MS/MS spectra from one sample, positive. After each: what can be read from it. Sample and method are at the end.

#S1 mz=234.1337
peakList = [(234.1340, 1.00, "C10H20NO5+ precursor"), (217.1070, 0.19, "C10H17O5+"), (216.1232, 0.18, "C10H18NO4+"), (202.1074, 0.39, "C9H16NO4+"), (184.0970, 0.37, "C9H14NO3+"), (172.0970, 0.15, "C8H14NO3+"), (170.0813, 0.23, "C8H12NO3+"), (166.0864, 0.28, "C9H12NO2+"), (161.0710, 0.16), (155.0704, 0.17, "C8H11O3+"), (142.0864, 0.28, "C7H12NO2+"), (125.0599, 0.21, "C7H9O2+"), (111.0442, 0.17, "C6H7O2+"), (99.0441, 0.20, "C5H7O2+")]
Interpretation: C10H20NO5+; most likely C10H19NO5 as [M+H]+. No structure assigned. Retention 6.7 min.

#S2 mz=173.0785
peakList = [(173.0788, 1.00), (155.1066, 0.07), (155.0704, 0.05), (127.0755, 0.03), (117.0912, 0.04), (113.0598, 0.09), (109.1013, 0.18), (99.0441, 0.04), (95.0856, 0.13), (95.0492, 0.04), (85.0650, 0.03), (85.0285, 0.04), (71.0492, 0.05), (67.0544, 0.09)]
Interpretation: C6H14NaO4+; most likely C6H14O4 as [M+Na]+. No structure assigned. Retention 6.6 min.

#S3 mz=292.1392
peakList = [(292.1378, 1.00, "C12H22NO7+ precursor"), (285.1445, 0.28), (274.1440, 0.13), (274.1283, 0.36, "C12H20NO6+"), (260.1497, 0.12), (260.1132, 0.20, "C11H18NO6+"), (255.0975, 0.11), (242.1024, 0.13, "C11H16NO5+"), (163.0616, 0.11), (146.0813, 0.15, "C6H12NO3+"), (130.0864, 0.40, "C6H12NO2+"), (116.0706, 0.14, "C5H10NO2+"), (90.0550, 0.12, "C3H8NO2+"), (84.0445, 0.10, "C4H6NO+")]
Interpretation: Ion formula C12H22NO7+; adduct and structure open. A better scan would help confirm this. Retention 6.7 min.

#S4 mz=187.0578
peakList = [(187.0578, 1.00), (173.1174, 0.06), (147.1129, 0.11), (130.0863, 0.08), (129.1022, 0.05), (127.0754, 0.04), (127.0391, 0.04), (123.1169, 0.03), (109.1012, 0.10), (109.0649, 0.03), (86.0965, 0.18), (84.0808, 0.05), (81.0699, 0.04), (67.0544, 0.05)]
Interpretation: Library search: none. No confident formula. Retention 6.7 min.

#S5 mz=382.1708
peakList = [(382.1699, 0.19, "C15H28NO10+ precursor"), (204.0869, 1.00, "C8H14NO5+"), (190.1075, 0.47, "C8H16NO4+"), (188.1278, 0.18, "C9H18NO3+"), (186.0763, 0.63, "C8H12NO4+"), (174.1127, 0.24, "C8H16NO3+"), (168.0658, 0.55, "C8H10NO3+"), (160.0971, 0.23, "C7H14NO3+"), (144.0656, 0.38, "C6H10NO3+"), (138.0551, 0.83, "C7H8NO2+"), (132.1024, 0.19, "C6H14NO2+"), (126.0551, 0.52, "C6H8NO2+"), (116.0708, 0.22, "C5H10NO2+"), (88.0758, 0.19, "C4H10NO+")]
Interpretation: [M+H]+ of C15H27NO10; a weak lead is alpha-Fucp-(1->3)-GlcpNAcOMe, COC1OC(CO)C(O)C(OC2OC(C)C(O)C(O)C2O)C1NC(C)=O or something close to it. Likely class: Organooxygen compounds. Retention 6.7 min.

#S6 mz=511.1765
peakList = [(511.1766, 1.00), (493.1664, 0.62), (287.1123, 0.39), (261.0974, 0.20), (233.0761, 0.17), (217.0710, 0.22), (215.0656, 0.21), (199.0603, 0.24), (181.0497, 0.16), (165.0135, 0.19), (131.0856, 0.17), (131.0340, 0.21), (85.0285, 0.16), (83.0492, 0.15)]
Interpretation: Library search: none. No confident formula. Mass differences fit H2O to 493.1664. Low-mass fragments fit 131.0856 C10H11+, 131.0340 C5H7O4+, 85.0285 C4H5O2+, 83.0492 C5H7O+. Retention 6.7 min.

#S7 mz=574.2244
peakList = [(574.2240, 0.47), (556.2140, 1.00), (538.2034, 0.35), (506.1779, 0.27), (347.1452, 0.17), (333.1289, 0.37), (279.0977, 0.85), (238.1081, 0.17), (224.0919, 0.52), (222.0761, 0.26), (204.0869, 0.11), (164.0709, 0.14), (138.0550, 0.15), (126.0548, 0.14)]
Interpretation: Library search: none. Ranked ion formulas (unconfirmed): C24H36N3O13+ 0.54. Top candidate: [M+H]+ of C24H35N3O13. Under C24H36N3O13+: fragments: 556.2140 C24H34N3O12+, 538.2034 C24H32N3O11+, 506.1779 C23H28N3O10+, 347.1452 C14H23N2O8+, 333.1289 C13H21N2O8+, 279.0977 C13H15N2O5+, 238.1081 C12H16NO4+, 224.0919 C11H14NO4+, 222.0761 C11H12NO4+, 204.0869 C8H14NO5+, 164.0709 C9H10NO2+, 138.0550 C7H8NO2+, 126.0548 C6H8NO2+. Mass differences fit H2O to 556.2140, 2 H2O to 538.2034. Retention 6.7 min.

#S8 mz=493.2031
peakList = [(493.2032, 1.00, "C20H33N2O12+ precursor"), (361.1608, 0.18, "C15H25N2O8+"), (347.1456, 0.12, "C14H23N2O8+"), (333.1291, 0.02, "C13H21N2O8+"), (315.1189, 0.03, "C13H19N2O7+"), (293.1143, 0.03), (269.1131, 0.04, "C12H17N2O5+"), (255.0986, 0.03, "C11H15N2O5+"), (216.9355, 0.02), (216.9230, 0.02), (138.0553, 0.03, "C7H8NO2+"), (126.0552, 0.04, "C6H8NO2+"), (110.0602, 0.02, "C6H8NO+"), (84.0446, 0.02, "C4H6NO+")]
Interpretation: C20H33N2O12+; most likely C20H32N2O12 as [M+H]+. No structure assigned. Retention 6.7 min.

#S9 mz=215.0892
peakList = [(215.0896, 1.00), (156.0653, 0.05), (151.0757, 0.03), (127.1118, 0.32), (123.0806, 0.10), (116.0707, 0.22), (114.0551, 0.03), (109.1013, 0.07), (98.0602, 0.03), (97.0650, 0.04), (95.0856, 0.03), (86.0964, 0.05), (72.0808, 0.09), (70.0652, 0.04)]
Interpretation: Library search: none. No confident formula. Low-mass fragments fit 156.0653 C7H10NO3+, 98.0602 C5H8NO+, 72.0808 C4H10N+, 70.0652 C4H8N+. Retention 6.7 min.

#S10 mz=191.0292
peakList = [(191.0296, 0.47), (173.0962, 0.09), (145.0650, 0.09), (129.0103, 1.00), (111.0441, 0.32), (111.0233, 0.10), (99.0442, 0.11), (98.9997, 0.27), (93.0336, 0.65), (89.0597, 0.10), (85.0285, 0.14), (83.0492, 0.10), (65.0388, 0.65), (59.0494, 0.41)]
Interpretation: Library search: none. Ranked ion formulas (unconfirmed): C7H12O2PS+ 0.12; C8H12ClOS+ 0.09. Low-mass fragments fit 65.0388 C5H5+. Retention 6.6 min.

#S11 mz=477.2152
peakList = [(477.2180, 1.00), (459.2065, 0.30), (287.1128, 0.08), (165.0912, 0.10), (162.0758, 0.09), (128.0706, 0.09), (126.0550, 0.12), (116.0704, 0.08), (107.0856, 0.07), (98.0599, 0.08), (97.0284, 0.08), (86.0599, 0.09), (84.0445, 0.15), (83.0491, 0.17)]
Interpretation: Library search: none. Ranked ion formulas (unconfirmed): C23H33N4O5S+ 0.16. Low-mass fragments fit 165.0912 C10H13O2+, 128.0706 C6H10NO2+, 126.0550 C6H8NO2+, 116.0704 C5H10NO2+, 107.0856 C8H11+, 98.0599 C5H8NO+, 97.0284 C5H5O2+, 86.0599 C4H8NO+, 84.0445 C4H6NO+, 83.0491 C5H7O+. Retention 6.6 min.

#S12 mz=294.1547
peakList = [(294.1532, 0.64, "C12H24NO7+ precursor"), (276.1458, 0.27), (271.1110, 0.20), (264.1209, 0.14), (262.1288, 1.00, "C11H20NO6+"), (262.1059, 0.24), (259.1295, 0.12), (257.1129, 0.15), (248.1080, 0.26), (244.1183, 0.40, "C11H18NO5+"), (239.1028, 0.13), (232.0953, 0.18), (223.1077, 0.17), (212.0918, 0.11, "C10H14NO4+")]
Interpretation: C12H24NO7+; most likely C12H23NO7 as [M+H]+. No structure assigned. Retention 6.7 min.

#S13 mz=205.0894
peakList = [(205.0892, 0.35, "C9H17O3S+ precursor"), (149.0236, 0.10), (143.0704, 0.19, "C7H11O3+"), (142.9896, 0.04), (127.0391, 0.02), (125.0027, 0.04), (120.0808, 0.04), (115.0755, 0.04), (115.0391, 0.21, "C5H7O3+"), (113.0597, 0.07, "C6H9O2+"), (111.0442, 0.20, "C6H7O2+"), (105.0336, 0.04), (87.0442, 1.00, "C4H7O2+"), (83.0492, 0.08, "C5H7O+")]
Interpretation: Tentative composition C9H17O3S+. Retention 6.6 min.

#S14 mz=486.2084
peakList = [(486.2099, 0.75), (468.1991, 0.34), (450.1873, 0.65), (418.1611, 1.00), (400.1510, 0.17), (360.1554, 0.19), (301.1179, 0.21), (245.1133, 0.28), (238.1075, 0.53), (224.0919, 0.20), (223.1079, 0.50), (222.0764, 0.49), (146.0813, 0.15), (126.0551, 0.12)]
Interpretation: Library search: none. Ranked ion formulas (unconfirmed): C21H32N3O10+ 0.41. Mass differences fit H2O to 468.1991, 2 H2O to 450.1873. Low-mass fragments fit 146.0813 C6H12NO3+, 126.0551 C6H8NO2+. Retention 6.7 min.

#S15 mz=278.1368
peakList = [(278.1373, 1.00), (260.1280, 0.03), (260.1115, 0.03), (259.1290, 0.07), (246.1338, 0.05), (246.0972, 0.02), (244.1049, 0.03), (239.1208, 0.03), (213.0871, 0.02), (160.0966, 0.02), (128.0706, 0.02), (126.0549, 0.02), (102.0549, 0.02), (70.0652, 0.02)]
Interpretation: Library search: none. No confident formula. Low-mass fragments fit 160.0966 C7H14NO3+, 128.0706 C6H10NO2+, 126.0549 C6H8NO2+, 102.0549 C4H8NO2+, 70.0652 C4H8N+. Retention 6.7 min.

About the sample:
Source given for the study: environmental samples
Sample metadata: method: laboratory 24; extract: PPL solid-phase extraction; material: algae extract 5% in marine DOM
Data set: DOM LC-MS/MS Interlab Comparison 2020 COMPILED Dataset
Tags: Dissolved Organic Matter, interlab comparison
